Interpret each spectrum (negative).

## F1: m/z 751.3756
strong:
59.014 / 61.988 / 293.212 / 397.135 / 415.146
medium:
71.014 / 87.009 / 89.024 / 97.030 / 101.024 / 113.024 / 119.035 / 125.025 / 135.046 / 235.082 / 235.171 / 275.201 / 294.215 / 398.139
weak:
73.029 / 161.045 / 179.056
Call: By mass alone: 125.025 C6H5O3-, 113.024 C5H5O3-, 101.024 C4H5O3-, 97.030 C5H5O2-, 89.024 C3H5O3-, 87.009 C3H3O3-, 71.014 C3H3O2-, 59.014 C2H3O2-. Possible markers: 89.024 (lactate). Formula: undetermined. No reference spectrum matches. CE 27.5.

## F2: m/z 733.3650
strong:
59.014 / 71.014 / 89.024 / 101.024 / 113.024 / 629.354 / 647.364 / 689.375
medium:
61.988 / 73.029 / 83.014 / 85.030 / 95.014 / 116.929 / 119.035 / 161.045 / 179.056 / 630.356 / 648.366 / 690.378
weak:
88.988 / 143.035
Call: Ion formula probably C35H57O16-. CE 27.5.
Fragment ions: 179.056 C6H11O6- | 161.045 C6H9O5- | 143.035 C6H7O4- | 119.035 C4H7O4- | 113.024 C5H5O3- | 101.024 C4H5O3- | 95.014 C5H3O2- | 89.024 C3H5O3- | 88.988 C2HO4- | 85.030 C4H5O2- | 83.014 C4H3O2- | 73.029 C3H5O2- | 71.014 C3H3O2- | 59.014 C2H3O2-

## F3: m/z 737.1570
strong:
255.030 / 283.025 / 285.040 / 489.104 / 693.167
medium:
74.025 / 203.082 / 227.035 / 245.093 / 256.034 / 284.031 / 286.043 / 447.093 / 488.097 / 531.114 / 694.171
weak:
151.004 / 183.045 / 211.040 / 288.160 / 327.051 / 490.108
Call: C32H33O20-; most likely C32H34O20 as [M-H]-. No structure assigned. CE 27.5.

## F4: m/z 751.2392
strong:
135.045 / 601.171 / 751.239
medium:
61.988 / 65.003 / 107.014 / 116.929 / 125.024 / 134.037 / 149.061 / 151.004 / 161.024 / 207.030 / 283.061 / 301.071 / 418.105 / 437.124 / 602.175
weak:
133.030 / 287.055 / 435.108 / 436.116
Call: Ion formula probably C42H39O13-. CE 27.5.
Fragment ions: 751.239 C42H39O13- (precursor) | 437.124 C24H21O8- | 283.061 C16H11O5- | 207.030 C10H7O5- | 161.024 C9H5O3- | 149.061 C9H9O2- | 135.045 C8H7O2- | 134.037 C8H6O2-• | 133.030 C8H5O2- | 125.024 C6H5O3- | 65.003 C4HO-

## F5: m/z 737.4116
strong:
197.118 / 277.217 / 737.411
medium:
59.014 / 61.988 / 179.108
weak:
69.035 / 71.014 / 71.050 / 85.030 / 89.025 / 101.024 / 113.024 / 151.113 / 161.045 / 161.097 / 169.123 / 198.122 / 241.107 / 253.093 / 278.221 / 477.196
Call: C39H61O13-; most likely C39H62O13 as [M-H]-. No structure assigned. CE 27.5.
Fragment ions: 737.411 C39H61O13- (precursor) | 197.118 C11H17O3- | 179.108 C11H15O2- | 169.123 C10H17O2- | 161.097 C11H13O- | 151.113 C10H15O- | 101.024 C4H5O3- | 71.014 C3H3O2- | 69.035 C4H5O- | 59.014 C2H3O2-

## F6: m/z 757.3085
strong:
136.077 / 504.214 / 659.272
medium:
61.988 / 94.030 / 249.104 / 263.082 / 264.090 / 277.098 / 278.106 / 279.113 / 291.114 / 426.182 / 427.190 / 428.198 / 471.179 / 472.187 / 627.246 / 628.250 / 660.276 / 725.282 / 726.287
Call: By mass alone: 136.077 C8H10NO-, 94.030 C5H4NO-. Formula: undetermined. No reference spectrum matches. CE 27.5.

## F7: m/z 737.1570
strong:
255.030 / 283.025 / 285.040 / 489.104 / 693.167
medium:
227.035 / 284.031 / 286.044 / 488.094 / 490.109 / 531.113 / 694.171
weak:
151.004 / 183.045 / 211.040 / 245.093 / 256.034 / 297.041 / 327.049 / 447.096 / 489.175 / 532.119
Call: C32H33O20-; most likely C32H34O20 as [M-H]-. No structure assigned. CE 27.5.

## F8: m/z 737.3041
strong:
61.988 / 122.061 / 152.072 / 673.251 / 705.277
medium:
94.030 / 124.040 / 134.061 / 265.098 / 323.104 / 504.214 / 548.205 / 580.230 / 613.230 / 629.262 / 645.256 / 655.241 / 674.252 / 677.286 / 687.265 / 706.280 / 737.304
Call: Mass differences fit C2H4O2 to 677.286. By mass alone: 152.072 C8H10NO2-, 134.061 C8H8NO-, 124.040 C6H6NO2-, 122.061 C7H8NO-, 94.030 C5H4NO-. Formula: undetermined. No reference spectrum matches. CE 27.5.

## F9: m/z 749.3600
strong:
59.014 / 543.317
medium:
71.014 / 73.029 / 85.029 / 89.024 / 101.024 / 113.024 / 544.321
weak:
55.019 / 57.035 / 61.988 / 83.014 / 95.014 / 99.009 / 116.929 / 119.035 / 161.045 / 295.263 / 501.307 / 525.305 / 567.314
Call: Ion formula probably C35H57O17-. CE 27.5.

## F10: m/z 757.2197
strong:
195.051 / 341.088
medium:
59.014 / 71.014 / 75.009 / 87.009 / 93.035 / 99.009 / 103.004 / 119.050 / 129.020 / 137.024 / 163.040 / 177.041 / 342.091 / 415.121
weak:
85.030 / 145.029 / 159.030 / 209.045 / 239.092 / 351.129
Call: Ion formula probably C33H41O20-. CE 27.5.
Fragment ions: 415.121 C25H19O6- | 195.051 C6H11O7- | 177.041 C6H9O6- | 163.040 C9H7O3- | 145.029 C9H5O2- | 137.024 C7H5O3- | 129.020 C5H5O4- | 119.050 C8H7O- | 103.004 C3H3O4- | 99.009 C4H3O3- | 93.035 C6H5O- | 87.009 C3H3O3- | 85.030 C4H5O2- | 75.009 C2H3O3- | 71.014 C3H3O2- | 59.014 C2H3O2-

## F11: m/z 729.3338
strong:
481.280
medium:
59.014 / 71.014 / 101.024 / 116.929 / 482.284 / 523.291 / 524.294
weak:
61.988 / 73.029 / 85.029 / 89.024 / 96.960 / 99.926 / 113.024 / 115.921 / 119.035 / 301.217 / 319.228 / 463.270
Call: C35H53O16-; most likely C35H54O16 as [M-H]-. No structure assigned. CE 27.5.

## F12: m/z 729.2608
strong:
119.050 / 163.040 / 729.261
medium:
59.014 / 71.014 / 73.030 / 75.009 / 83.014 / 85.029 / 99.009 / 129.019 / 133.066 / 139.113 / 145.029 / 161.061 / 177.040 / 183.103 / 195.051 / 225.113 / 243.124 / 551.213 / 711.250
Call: C33H45O18-; most likely C33H46O18 as [M-H]-. No structure assigned. CE 27.5.
Fragment ions: 729.261 C33H45O18- (precursor) | 225.113 C12H17O4- | 195.051 C6H11O7- | 183.103 C10H15O3- | 177.040 C6H9O6- | 163.040 C9H7O3- | 161.061 C10H9O2- | 145.029 C9H5O2- | 139.113 C9H15O- | 133.066 C9H9O- | 129.019 C5H5O4- | 119.050 C8H7O- | 99.009 C4H3O3- | 85.029 C4H5O2- | 83.014 C4H3O2- | 75.009 C2H3O3- | 73.030 C3H5O2- | 71.014 C3H3O2- | 59.014 C2H3O2-

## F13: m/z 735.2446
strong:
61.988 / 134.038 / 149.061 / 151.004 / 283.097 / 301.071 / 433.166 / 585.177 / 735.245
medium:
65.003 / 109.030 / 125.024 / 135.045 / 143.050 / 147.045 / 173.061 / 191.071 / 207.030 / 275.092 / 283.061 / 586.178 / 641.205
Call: Ion formula probably C42H39O12-. CE 27.5.
Fragment ions: 735.245 C42H39O12- (precursor) | 641.205 C36H33O11- (C6H6O lost) | 585.177 C33H29O10- | 433.166 C26H25O6- | 283.061 C16H11O5- | 207.030 C10H7O5- | 173.061 C11H9O2- | 149.061 C9H9O2- | 147.045 C9H7O2- | 143.050 C10H7O- | 135.045 C8H7O2- | 134.038 C8H6O2-• | 125.024 C6H5O3- | 109.030 C6H5O2- | 65.003 C4HO-

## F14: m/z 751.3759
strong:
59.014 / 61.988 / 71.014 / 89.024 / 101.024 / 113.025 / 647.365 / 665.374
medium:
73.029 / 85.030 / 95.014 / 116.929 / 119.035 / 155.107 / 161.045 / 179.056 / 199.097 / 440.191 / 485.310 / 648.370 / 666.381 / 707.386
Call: Ion formula probably C35H59O17-. CE 27.5.
Fragment ions: 179.056 C6H11O6- | 161.045 C6H9O5- | 155.107 C9H15O2- | 119.035 C4H7O4- | 113.025 C5H5O3- | 101.024 C4H5O3- | 95.014 C5H3O2- | 89.024 C3H5O3- | 85.030 C4H5O2- | 73.029 C3H5O2- | 71.014 C3H3O2- | 59.014 C2H3O2-

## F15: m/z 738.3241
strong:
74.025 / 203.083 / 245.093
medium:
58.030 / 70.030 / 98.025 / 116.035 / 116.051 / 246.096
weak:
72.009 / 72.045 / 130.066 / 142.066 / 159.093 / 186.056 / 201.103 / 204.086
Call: By mass alone: 116.051 C8H6N-, 116.035 C4H6NO3-, 98.025 C4H4NO2-, 74.025 C2H4NO2-, 70.030 C3H4NO-, 58.030 C2H4NO-. Possible markers: 74.025 (glycinate). Formula: undetermined. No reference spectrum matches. CE 27.5.

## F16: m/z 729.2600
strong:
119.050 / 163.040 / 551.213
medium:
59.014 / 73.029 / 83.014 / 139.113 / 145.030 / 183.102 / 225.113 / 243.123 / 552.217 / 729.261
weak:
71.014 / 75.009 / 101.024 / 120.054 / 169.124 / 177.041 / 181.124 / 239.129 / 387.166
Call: C33H45O18-; most likely C33H46O18 as [M-H]-. No structure assigned. CE 27.5.
Fragment ions: 729.261 C33H45O18- (precursor) | 387.166 C18H27O9- | 183.102 C10H15O3- | 163.040 C9H7O3- | 145.030 C9H5O2- | 139.113 C9H15O- | 119.050 C8H7O- | 83.014 C4H3O2- | 73.029 C3H5O2- | 59.014 C2H3O2-

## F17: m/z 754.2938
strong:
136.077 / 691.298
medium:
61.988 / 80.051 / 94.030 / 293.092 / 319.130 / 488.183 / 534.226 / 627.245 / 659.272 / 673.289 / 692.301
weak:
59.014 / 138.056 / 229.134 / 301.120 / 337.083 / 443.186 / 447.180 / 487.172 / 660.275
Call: By mass alone: 136.077 C8H10NO-, 94.030 C5H4NO-, 80.051 C5H6N-. Formula: undetermined. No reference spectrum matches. CE 27.5.

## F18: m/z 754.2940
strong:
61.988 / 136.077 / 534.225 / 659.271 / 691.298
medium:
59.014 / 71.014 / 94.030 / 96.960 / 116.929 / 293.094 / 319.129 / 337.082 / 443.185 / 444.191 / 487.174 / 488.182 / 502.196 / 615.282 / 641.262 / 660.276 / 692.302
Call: By mass alone: 136.077 C8H10NO-, 94.030 C5H4NO-, 71.014 C3H3O2-, 59.014 C2H3O2-. Formula: undetermined. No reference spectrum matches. CE 27.5.

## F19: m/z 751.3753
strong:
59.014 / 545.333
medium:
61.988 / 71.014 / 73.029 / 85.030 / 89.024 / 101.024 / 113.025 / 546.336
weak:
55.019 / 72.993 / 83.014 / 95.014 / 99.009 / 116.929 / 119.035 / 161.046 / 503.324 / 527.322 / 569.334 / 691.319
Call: By mass alone: 113.025 C5H5O3-, 101.024 C4H5O3-, 89.024 C3H5O3-, 85.030 C4H5O2-, 73.029 C3H5O2-, 71.014 C3H3O2-, 59.014 C2H3O2-. Ranked ion formulas (unconfirmed): C48H51N2O6-, score 0.21; C40H55N4O8S-, score 0.08. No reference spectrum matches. CE 27.5.

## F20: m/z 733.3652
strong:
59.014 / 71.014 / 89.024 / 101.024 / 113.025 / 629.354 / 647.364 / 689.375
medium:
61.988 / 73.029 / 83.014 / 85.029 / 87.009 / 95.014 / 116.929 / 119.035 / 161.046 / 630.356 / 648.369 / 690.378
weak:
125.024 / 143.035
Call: Ion formula probably C35H57O16-. CE 27.5.
Fragment ions: 161.046 C6H9O5- | 143.035 C6H7O4- | 125.024 C6H5O3- | 119.035 C4H7O4- | 113.025 C5H5O3- | 101.024 C4H5O3- | 95.014 C5H3O2- | 89.024 C3H5O3- | 87.009 C3H3O3- | 85.029 C4H5O2- | 83.014 C4H3O2- | 73.029 C3H5O2- | 71.014 C3H3O2- | 59.014 C2H3O2-

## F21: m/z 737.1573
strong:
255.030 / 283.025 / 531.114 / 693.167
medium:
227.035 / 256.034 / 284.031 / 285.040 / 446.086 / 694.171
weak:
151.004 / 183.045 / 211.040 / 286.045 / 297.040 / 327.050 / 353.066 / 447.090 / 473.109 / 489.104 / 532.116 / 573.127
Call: C32H33O20-; most likely C32H34O20 as [M-H]-. No structure assigned. CE 27.5.

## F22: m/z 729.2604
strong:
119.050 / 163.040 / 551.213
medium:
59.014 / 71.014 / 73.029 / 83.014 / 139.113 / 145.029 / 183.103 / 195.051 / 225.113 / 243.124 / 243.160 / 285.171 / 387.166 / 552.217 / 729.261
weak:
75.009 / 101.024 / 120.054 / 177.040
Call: C33H45O18-; most likely C33H46O18 as [M-H]-. No structure assigned. CE 27.5.
Fragment ions: 729.261 C33H45O18- (precursor) | 195.051 C6H11O7- | 183.103 C10H15O3- | 163.040 C9H7O3- | 145.029 C9H5O2- | 139.113 C9H15O- | 119.050 C8H7O- | 83.014 C4H3O2- | 75.009 C2H3O3- | 73.029 C3H5O2- | 71.014 C3H3O2- | 59.014 C2H3O2-

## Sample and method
Study organism: Sedum alfredii
MS platform: Q Exactive
Data set: Reference metabolome of Sedum alfredii, several tissues, redundant spectra removed
